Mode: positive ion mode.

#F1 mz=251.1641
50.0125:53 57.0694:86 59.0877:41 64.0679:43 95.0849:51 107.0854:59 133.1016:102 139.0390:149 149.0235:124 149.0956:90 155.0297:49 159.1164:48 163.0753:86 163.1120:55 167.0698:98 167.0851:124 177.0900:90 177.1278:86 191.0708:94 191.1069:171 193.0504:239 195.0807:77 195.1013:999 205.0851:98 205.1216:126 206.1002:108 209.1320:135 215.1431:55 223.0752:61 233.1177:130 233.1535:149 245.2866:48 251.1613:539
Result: Neutral losses: H2O to 233.1535, C2H6O to 205.1216, C4H8 to 195.1013. Ranked ion formulas (unconfirmed): C15H23O3+ 0.90. Under C15H23O3+: fragment formulas: 233.1535 C15H21O2+, 215.1431 C15H19O+, 205.1216 C13H17O2+, 195.1013 C11H15O3+, 191.1069 C12H15O2+, 177.1278 C12H17O+, 177.0900 C11H13O2+, 167.0851 C13H11+, 167.0698 C9H11O3+, 163.1120 C11H15O+, 163.0753 C10H11O2+, 159.1164 C12H15+, 149.0956 C10H13O+, 139.0390 C7H7O3+, 133.1016 C10H13+, 107.0854 C8H11+, 95.0849 C7H11+, 57.0694 C4H9+. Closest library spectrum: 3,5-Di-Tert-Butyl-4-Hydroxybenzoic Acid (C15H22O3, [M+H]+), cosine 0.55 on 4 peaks; too weak to name it. Retention 25.7 min.

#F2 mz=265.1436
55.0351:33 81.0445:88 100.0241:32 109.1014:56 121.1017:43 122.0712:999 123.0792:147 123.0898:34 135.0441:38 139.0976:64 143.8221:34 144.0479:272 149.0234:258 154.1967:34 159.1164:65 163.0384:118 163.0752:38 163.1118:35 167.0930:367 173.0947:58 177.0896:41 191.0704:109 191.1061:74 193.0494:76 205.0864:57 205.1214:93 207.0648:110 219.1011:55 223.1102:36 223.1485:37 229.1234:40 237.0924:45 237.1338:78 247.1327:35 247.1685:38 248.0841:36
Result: Tentative composition C15H21O4+. Retention 25.3 min.

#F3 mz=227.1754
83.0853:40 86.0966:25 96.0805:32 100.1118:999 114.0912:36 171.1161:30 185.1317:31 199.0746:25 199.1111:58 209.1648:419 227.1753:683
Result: Ion C12H23N2O2+, likely [M+H]+ of C12H22N2O2; structure open. Confidence 0.81. Retention 25.9 min.
Peak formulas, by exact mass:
83.0853 C6H11+ (loss of C6H12N2O2)
100.1118 C6H14N+ (loss of C6H9NO2)
209.1648 C12H21N2O+ (loss of H2O)
227.1753 precursor
Chance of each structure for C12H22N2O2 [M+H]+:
1,8-diazacyclotetradecane-2,7-dione, O=C1CCCCC(=O)NCCCCCCN1 (0.37)
not listed (0.63)

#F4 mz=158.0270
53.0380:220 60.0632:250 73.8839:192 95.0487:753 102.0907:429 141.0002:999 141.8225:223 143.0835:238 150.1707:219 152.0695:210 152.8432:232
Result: Ion formula C6H8NO2S+; adduct and structure open. This scan alone may not settle the call. Retention 25.7 min.

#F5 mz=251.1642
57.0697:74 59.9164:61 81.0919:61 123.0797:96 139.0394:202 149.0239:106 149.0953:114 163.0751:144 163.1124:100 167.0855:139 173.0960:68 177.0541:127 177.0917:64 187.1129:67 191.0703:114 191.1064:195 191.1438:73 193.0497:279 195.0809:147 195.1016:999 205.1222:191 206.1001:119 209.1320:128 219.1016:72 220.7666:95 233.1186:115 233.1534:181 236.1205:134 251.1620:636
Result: Neutral losses: H2O to 233.1534, C2H6O to 205.1222, C4H8 to 195.1016. Ranked ion formulas (unconfirmed): C15H23O3+ 0.84. The first would be C15H22O3 as [M+H]+. Under C15H23O3+: peaks explained: 233.1534 C15H21O2+, 205.1222 C13H17O2+, 195.1016 C11H15O3+, 191.1438 C13H19O+, 191.1064 C12H15O2+, 177.0917 C11H13O2+, 173.0960 C12H13O+, 167.0855 C13H11+, 163.1124 C11H15O+, 163.0751 C10H11O2+, 149.0953 C10H13O+, 139.0394 C7H7O3+, 123.0797 C8H11O+, 57.0697 C4H9+. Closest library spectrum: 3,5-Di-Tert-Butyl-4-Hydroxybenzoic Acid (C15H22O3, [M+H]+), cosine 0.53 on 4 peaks; too weak to name it. Retention 26.1 min.

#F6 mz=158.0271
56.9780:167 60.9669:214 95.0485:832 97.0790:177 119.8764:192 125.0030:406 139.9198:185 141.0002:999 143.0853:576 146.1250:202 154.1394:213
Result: Ion formula C6H8NO2S+; adduct and structure open. This scan alone may not settle the call. Retention 25.3 min.

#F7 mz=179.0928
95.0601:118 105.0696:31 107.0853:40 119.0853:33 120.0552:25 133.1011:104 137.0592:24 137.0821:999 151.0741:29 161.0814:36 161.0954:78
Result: Ion C8H11N4O+, likely [M+H]+ of C8H10N4O; structure open. Confidence 0.89. Retention 25.9 min.
Peak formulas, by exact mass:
95.0601 C5H7N2+ (loss of C3H4N2O)
137.0821 C6H9N4+ (loss of C2H2O)

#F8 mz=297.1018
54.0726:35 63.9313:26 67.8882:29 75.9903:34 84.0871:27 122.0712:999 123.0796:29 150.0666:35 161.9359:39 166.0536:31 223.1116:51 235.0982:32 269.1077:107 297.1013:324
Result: Tentative composition C12H17N4O3S+. Confidence 0.78. Retention 25.3 min.
Peak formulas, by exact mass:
122.0712 C6H8N3+ (loss of C6H9NO3S)
297.1013 precursor

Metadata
Source given for the study: environmental samples
Mass spectrometer: Q Exactive
Preparation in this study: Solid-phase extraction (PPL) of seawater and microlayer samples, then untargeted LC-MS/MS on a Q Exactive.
Setting: seaspray mesocosm
Extract: solid-phase extraction (PPL)
Material: total organic matter
Study: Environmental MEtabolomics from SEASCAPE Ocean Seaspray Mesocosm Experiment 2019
